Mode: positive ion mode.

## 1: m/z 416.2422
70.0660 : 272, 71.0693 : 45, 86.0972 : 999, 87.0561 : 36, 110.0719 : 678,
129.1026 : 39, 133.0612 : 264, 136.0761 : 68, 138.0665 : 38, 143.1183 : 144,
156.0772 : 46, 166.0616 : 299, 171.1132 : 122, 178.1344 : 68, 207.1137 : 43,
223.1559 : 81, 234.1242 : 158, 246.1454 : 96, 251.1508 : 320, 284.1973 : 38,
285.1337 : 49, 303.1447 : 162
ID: Low-mass fragments fit 171.1132 C8H15N2O2+, 143.1183 C7H15N2O+, 136.0761 C8H10NO+, 110.0719 C5H8N3+, 86.0972 C5H12N+, 70.0660 C4H8N+. Formula: undetermined. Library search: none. RT 179 s.

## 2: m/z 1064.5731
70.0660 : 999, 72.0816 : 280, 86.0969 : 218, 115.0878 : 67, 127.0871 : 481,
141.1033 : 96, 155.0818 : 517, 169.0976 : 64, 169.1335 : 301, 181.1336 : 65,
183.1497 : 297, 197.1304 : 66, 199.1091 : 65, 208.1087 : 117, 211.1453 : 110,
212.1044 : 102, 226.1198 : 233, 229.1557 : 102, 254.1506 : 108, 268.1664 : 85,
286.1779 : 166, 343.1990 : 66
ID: Low-mass fragments fit 169.0976 C8H13N2O2+, 155.0818 C7H11N2O2+, 141.1033 C7H13N2O+, 127.0871 C6H11N2O+, 86.0969 C5H12N+, 72.0816 C4H10N+, 70.0660 C4H8N+. Formula: undetermined. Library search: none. RT 288 s.

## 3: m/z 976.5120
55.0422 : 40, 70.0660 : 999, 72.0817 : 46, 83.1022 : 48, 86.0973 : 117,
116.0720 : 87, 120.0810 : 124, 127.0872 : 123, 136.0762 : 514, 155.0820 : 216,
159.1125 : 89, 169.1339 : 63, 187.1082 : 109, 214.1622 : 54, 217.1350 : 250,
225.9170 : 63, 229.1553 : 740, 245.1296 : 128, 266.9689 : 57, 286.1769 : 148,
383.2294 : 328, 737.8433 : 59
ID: Low-mass fragments fit 169.1339 C9H17N2O+, 155.0820 C7H11N2O2+, 136.0762 C8H10NO+, 127.0872 C6H11N2O+, 120.0810 C8H10N+, 86.0973 C5H12N+, 70.0660 C4H8N+. Formula: undetermined. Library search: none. RT 378 s.

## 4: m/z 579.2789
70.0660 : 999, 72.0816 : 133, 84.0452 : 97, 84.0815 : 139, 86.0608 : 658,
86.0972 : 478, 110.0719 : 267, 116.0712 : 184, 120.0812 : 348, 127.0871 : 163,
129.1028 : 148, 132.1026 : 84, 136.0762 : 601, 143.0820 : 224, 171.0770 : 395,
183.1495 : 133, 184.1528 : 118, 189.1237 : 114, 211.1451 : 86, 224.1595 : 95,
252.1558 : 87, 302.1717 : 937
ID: Best ion formula, uncertain: C26H39N6O9+. This ion alone may not settle the call. Estimated probability 0.65. RT 250 s.
Assigned peaks: 302.1717: C13H24N3O5+ | 252.1558: C9H22N3O5+ | 211.1451: C11H19N2O2+ | 189.1237: C8H17N2O3+ | 183.1495: C10H19N2O+ | 171.0770: C7H11N2O3+ | 143.0820: C6H11N2O2+ | 136.0762: C8H10NO+ | 132.1026: C6H14NO2+ | 129.1028: C6H13N2O+ | 127.0871: C6H11N2O+ | 120.0812: C8H10N+ | 116.0712: C5H10NO2+ | 110.0719: C5H8N3+ | 86.0972: C5H12N+ | 86.0608: C4H8NO+ | 84.0815: C5H10N+ | 84.0452: C4H6NO+ | 72.0816: C4H10N+ | 70.0660: C4H8N+

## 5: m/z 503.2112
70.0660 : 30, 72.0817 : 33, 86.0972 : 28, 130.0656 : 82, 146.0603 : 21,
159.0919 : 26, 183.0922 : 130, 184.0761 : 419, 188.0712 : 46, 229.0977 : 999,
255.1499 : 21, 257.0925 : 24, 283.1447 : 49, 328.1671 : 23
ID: Low-mass fragments fit 130.0656 C9H8N+. Formula: undetermined. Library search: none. RT 356 s.

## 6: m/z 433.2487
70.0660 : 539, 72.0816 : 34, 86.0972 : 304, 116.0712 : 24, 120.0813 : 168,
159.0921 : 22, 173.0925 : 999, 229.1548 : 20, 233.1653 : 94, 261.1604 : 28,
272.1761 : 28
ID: Low-mass fragments fit 173.0925 C7H13N2O3+, 120.0813 C8H10N+, 86.0972 C5H12N+, 70.0660 C4H8N+. Tentative formulas, best first: C27H33N2O3+ 0.11. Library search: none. RT 232 s.

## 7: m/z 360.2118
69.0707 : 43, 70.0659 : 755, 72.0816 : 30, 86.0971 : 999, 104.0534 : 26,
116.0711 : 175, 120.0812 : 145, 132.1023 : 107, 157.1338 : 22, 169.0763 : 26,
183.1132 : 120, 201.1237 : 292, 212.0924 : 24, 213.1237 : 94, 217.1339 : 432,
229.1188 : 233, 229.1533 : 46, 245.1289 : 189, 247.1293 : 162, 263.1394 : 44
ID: [M+H]+ of C16H29N3O6; a weak lead is Leu-Asp-Ile, CCC(C)C(NC(=O)C(CC(=O)O)NC(=O)C(N)CC(C)C)C(=O)O or something close to it. Estimated probability 0.51. RT 238 s.
Ranked candidates for C16H29N3O6 [M+H]+: Ile-Asp-Ile, CCC(C)C(N)C(=O)NC(CC(=O)O)C(=O)NC(C(=O)O)C(C)CC, p=13% | Leu-Asp-Ile, CCC(C)C(NC(=O)C(CC(=O)O)NC(=O)C(N)CC(C)C)C(=O)O, p=8% | Ile-Asp-Leu, CCC(C)C(N)C(=O)NC(CC(=O)O)C(=O)NC(CC(C)C)C(=O)O, p=6% | Leu-Asp-Leu, CC(C)CC(N)C(=O)NC(CC(=O)O)C(=O)NC(CC(C)C)C(=O)O, p=6% | none of these, p=67%
Assigned peaks: 263.1394: C14H19N2O3+ (loss of C2H11NO3) | 247.1293: C10H19N2O5+ | 245.1289: C14H17N2O2+ | 229.1188: C10H17N2O4+ | 217.1339: C13H17N2O+ | 213.1237: C10H17N2O3+ | 201.1237: C9H17N2O3+ | 183.1132: C9H15N2O2+ | 132.1023: C6H14NO2+ | 120.0812: C8H10N+ | 116.0711: C5H10NO2+ | 86.0971: C5H12N+ | 70.0659: C4H8N+ | 69.0707: C5H9+

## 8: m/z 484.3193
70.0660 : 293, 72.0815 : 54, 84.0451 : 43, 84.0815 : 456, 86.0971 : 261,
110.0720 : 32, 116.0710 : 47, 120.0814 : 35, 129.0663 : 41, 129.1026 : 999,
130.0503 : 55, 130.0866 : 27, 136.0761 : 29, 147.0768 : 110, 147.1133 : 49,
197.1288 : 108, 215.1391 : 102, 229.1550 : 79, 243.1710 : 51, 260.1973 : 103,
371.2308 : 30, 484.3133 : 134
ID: Low-mass fragments fit 147.0768 C5H11N2O3+, 130.0503 C5H8NO3+, 129.1026 C6H13N2O+, 86.0971 C5H12N+, 84.0815 C5H10N+, 72.0815 C4H10N+, 70.0660 C4H8N+. Formula: undetermined. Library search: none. RT 286 s.

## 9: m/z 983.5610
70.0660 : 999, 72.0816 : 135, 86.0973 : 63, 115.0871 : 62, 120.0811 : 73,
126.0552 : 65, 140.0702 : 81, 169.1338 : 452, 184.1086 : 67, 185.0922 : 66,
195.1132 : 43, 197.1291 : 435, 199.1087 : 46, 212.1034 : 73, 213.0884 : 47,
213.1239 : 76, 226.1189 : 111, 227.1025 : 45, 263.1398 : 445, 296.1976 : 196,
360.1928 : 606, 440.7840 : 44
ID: Best ion formula, uncertain: C48H75N10O12+. Estimated probability 0.70. RT 359 s.
Assigned peaks: 296.1976: C15H26N3O3+ | 263.1398: C14H19N2O3+ | 227.1025: C10H15N2O4+ | 226.1189: C10H16N3O3+ | 213.1239: C10H17N2O3+ | 212.1034: C9H14N3O3+ | 199.1087: C9H15N2O3+ | 197.1291: C10H17N2O2+ | 195.1132: C10H15N2O2+ | 185.0922: C8H13N2O3+ | 184.1086: C8H14N3O2+ | 169.1338: C9H17N2O+ | 140.0702: C7H10NO2+ | 126.0552: C6H8NO2+ | 120.0811: C8H10N+ | 115.0871: C5H11N2O+ | 86.0973: C5H12N+ | 72.0816: C4H10N+ | 70.0660: C4H8N+

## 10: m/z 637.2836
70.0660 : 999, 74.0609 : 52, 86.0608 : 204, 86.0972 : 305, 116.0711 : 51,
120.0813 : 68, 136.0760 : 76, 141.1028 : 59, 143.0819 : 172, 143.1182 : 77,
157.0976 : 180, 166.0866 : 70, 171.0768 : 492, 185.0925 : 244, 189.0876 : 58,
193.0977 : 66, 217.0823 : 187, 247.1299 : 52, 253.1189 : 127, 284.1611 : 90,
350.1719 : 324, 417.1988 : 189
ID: C28H41N6O11+; most likely C28H40N6O11 as [M+H]+. No structure assigned. Likely class: Polypeptides. A better scan would help confirm this. Estimated probability 0.88. RT 238 s.
Ranked candidates for C28H40N6O11 [M+H]+: CC(NC(=O)C(CC(=O)O)NC(=O)C(N)C(C)O)C(=O)N1CCCC1C(=O)NC(CO)C(=O)NC(Cc1ccccc1)C(=O)O (in silico), p=12% | none of these, p=88%
Assigned peaks: 417.1988: C17H29N4O8+ | 350.1719: C17H24N3O5+ | 284.1611: C13H22N3O4+ | 253.1189: C12H17N2O4+ | 247.1299: C10H19N2O5+ | 217.0823: C8H13N2O5+ | 193.0977: C10H13N2O2+ | 189.0876: C7H13N2O4+ | 185.0925: C8H13N2O3+ | 171.0768: C7H11N2O3+ | 166.0866: C9H12NO2+ | 157.0976: C7H13N2O2+ | 143.1182: C7H15N2O+ | 143.0819: C6H11N2O2+ | 141.1028: C7H13N2O+ | 136.0760: C8H10NO+ | 120.0813: C8H10N+ | 116.0711: C5H10NO2+ | 86.0972: C5H12N+ | 86.0608: C4H8NO+ | 74.0609: C3H8NO+ | 70.0660: C4H8N+

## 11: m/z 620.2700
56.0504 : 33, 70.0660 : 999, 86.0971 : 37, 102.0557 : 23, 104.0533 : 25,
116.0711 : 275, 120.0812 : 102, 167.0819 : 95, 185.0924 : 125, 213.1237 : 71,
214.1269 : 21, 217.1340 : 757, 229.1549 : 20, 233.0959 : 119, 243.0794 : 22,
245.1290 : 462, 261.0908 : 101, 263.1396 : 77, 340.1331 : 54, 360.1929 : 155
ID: Low-mass fragments fit 167.0819 C8H11N2O2+, 120.0812 C8H10N+, 116.0711 C5H10NO2+, 70.0660 C4H8N+. Formula: undetermined. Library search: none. RT 314 s.

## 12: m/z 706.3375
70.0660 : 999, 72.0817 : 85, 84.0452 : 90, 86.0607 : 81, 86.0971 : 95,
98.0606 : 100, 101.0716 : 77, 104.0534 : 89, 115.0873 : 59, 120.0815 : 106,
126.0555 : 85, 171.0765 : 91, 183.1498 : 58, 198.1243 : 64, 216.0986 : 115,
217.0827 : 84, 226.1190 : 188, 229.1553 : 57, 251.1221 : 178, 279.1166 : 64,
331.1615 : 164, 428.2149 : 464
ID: Low-mass fragments fit 171.0765 C7H11N2O3+, 126.0555 C6H8NO2+, 120.0815 C8H10N+, 115.0873 C5H11N2O+, 101.0716 C4H9N2O+, 98.0606 C5H8NO+, 86.0971 C5H12N+, 86.0607 C4H8NO+, 84.0452 C4H6NO+, 72.0817 C4H10N+, 70.0660 C4H8N+. Formula: undetermined. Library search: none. RT 254 s.

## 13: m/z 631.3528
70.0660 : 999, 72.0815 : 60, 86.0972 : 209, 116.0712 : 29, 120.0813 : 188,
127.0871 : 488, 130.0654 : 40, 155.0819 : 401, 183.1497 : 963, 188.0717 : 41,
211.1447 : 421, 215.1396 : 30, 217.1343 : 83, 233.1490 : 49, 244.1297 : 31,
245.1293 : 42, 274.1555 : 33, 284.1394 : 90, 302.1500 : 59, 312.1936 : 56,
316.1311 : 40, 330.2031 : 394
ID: Low-mass fragments fit 155.0819 C7H11N2O2+, 127.0871 C6H11N2O+, 120.0813 C8H10N+, 86.0972 C5H12N+, 72.0815 C4H10N+, 70.0660 C4H8N+. Formula: undetermined. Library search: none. RT 303 s.

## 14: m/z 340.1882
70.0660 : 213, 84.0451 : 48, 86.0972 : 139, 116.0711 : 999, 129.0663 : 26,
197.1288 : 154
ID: [M+H]+ of C16H25N3O5; a weak lead is CCC(C)C(NC(=O)C1CCC(=O)N1)C(=O)N1CCCC1C(=O)O or something close to it. Estimated probability 0.60. RT 294 s.
Ranked candidates for C16H25N3O5 [M+H]+: CCC(C)C(NC(=O)C1CCC(=O)N1)C(=O)N1CCCC1C(=O)O, p=60% | CC(C)CC(NC(=O)C1CCC(=O)N1)C(=O)N1CCCC1C(=O)O, p=11% | none of these, p=29%
Assigned peaks: 197.1288: C10H17N2O2+ | 116.0711: C5H10NO2+ | 86.0972: C5H12N+ | 84.0451: C4H6NO+ | 70.0660: C4H8N+

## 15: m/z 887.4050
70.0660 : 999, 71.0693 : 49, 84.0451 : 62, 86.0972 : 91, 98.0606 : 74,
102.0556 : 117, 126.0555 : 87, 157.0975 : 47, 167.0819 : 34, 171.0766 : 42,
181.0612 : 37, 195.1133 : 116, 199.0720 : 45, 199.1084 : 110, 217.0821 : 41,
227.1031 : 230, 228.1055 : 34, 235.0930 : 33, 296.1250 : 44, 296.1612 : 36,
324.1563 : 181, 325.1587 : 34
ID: Low-mass fragments fit 126.0555 C6H8NO2+, 102.0556 C4H8NO2+, 98.0606 C5H8NO+, 86.0972 C5H12N+, 84.0451 C4H6NO+, 70.0660 C4H8N+. Formula: undetermined. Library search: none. RT 220 s.

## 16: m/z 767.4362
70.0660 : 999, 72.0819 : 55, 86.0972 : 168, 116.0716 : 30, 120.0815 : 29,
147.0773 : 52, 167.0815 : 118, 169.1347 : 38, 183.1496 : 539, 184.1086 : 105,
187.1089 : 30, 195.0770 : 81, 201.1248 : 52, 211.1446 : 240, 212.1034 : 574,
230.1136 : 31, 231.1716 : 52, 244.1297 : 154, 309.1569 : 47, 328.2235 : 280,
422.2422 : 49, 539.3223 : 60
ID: Best ion formula, uncertain: C35H59N8O11+. Estimated probability 0.64. RT 320 s.
Assigned peaks: 422.2422: C20H32N5O5+ | 328.2235: C16H30N3O4+ | 244.1297: C10H18N3O4+ | 231.1716: C11H23N2O3+ | 212.1034: C9H14N3O3+ | 211.1446: C11H19N2O2+ | 201.1248: C9H17N2O3+ | 195.0770: C9H11N2O3+ | 184.1086: C8H14N3O2+ | 183.1496: C10H19N2O+ | 167.0815: C8H11N2O2+ | 147.0773: C5H11N2O3+ | 86.0972: C5H12N+ | 72.0819: C4H10N+ | 70.0660: C4H8N+

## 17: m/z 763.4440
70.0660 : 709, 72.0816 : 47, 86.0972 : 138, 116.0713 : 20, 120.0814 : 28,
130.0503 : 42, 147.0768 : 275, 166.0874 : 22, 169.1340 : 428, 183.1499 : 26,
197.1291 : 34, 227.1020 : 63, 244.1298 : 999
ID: Low-mass fragments fit 169.1340 C9H17N2O+, 147.0768 C5H11N2O3+, 86.0972 C5H12N+, 70.0660 C4H8N+. Formula: undetermined. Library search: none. RT 354 s.

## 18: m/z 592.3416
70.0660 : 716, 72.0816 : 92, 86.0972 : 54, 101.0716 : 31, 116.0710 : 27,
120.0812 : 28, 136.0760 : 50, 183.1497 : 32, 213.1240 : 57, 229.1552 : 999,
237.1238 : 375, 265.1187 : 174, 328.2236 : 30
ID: Low-mass fragments fit 86.0972 C5H12N+, 72.0816 C4H10N+, 70.0660 C4H8N+. Formula: undetermined. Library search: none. RT 286 s.

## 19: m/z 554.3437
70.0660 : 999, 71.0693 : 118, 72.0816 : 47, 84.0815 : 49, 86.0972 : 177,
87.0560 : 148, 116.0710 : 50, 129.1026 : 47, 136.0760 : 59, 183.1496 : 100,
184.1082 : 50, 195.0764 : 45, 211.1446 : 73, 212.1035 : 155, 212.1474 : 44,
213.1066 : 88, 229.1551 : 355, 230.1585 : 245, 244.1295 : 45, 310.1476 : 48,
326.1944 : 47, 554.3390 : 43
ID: Low-mass fragments fit 136.0760 C8H10NO+, 87.0560 C3H7N2O+, 86.0972 C5H12N+, 70.0660 C4H8N+. Formula: undetermined. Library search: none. RT 263 s.

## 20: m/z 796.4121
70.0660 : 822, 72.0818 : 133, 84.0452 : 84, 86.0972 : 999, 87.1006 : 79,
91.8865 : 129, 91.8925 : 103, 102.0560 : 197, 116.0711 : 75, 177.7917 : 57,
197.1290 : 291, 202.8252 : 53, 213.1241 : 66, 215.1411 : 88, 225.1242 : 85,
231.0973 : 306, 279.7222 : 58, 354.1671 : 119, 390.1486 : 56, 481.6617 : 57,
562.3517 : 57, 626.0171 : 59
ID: Low-mass fragments fit 116.0711 C5H10NO2+, 102.0560 C4H8NO2+, 86.0972 C5H12N+, 84.0452 C4H6NO+, 70.0660 C4H8N+. Formula: undetermined. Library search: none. RT 381 s.

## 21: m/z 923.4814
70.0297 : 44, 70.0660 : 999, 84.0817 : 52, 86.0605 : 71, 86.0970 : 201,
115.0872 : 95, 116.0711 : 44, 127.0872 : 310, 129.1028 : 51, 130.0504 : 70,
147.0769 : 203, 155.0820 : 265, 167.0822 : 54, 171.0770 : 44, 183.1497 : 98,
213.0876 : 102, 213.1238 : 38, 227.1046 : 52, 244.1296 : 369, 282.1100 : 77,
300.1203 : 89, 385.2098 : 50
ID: Low-mass fragments fit 167.0822 C8H11N2O2+, 155.0820 C7H11N2O2+, 147.0769 C5H11N2O3+, 130.0504 C5H8NO3+, 129.1028 C6H13N2O+, 127.0872 C6H11N2O+, 115.0872 C5H11N2O+, 86.0970 C5H12N+, 86.0605 C4H8NO+, 84.0817 C5H10N+, 70.0660 C4H8N+. Formula: undetermined. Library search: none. RT 277 s.

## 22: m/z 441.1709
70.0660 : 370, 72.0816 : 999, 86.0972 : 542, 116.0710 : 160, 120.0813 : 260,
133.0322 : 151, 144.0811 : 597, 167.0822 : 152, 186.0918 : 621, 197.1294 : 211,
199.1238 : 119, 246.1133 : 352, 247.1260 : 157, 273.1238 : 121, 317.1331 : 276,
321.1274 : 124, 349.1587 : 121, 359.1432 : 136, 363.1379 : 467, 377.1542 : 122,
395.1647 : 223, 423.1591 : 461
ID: Losses from the precursor: CH2O2 to 395.1647, CH2O2 + H2O to 377.1542. Low-mass fragments fit 167.0822 C8H11N2O2+, 144.0811 C10H10N+, 120.0813 C8H10N+, 116.0710 C5H10NO2+, 86.0972 C5H12N+, 72.0816 C4H10N+, 70.0660 C4H8N+. Tentative formulas, best first: C20H29N2O7S+ 0.44. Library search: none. RT 346 s.

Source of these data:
Species: Bacteroides vulgatus
Mass spectrometer: Q Exactive
Strain: ATCC 8482
Method: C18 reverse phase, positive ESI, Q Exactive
Extract: methanol-water 1:1
Treatment: no chemical mixture (control)
Time: 18 h
Study: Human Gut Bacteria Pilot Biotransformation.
Keywords: biotransformation, hamburger
Repository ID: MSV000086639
